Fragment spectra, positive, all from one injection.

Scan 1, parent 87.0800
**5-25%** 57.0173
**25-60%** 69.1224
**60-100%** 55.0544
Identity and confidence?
Ion C5H11O+, likely [M+H]+ of C5H10O; structure open. Class: Organooxygen compounds. A better scan would help confirm this. (p = 0.93). It comes off at 13.5 min.
Ranked candidates for C5H10O [M+H]+: Pentanal, CCCCC=O (0.06) | 2-Pentanone, CCCC(C)=O (0.05) | Isovaleraldehyde, CC(C)CC=O (0.04) | other (0.85)
Annotated peaks: 55.0544 C4H7+

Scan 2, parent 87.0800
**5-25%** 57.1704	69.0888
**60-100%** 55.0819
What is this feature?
Best ion formula, uncertain: C5H11O+. A better scan would help confirm this. Some main peaks are unassigned, so the spectrum may be mixed. It comes off at 13.4 min.

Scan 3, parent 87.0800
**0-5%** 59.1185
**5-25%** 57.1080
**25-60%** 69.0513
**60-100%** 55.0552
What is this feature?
Ion C5H11O+, likely [M+H]+ of C5H10O; structure open. A better scan would help confirm this. (p = 0.75). It comes off at 13.4 min.
Ranked candidates for C5H10O [M+H]+: Isovaleraldehyde, CC(C)CC=O (0.28) | 2-methylbutanal, CCC(C)C=O (0.08) | tert-butyl(methanidylidene)oxidanium, [CH-]=[O+]C(C)(C)C (0.06) | other (0.58)
Annotated peaks: 55.0552 C4H7+

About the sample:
Sample origin: Homo sapiens
Instrument: LTQ Orbitrap Velos (Thermo Scientific)
Study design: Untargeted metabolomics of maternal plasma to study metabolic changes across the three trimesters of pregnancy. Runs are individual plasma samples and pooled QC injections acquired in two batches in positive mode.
Sample metadata: material: maternal plasma
Dataset: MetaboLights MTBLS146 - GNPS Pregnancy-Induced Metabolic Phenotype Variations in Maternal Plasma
Tags: Homo sapiens
Accession: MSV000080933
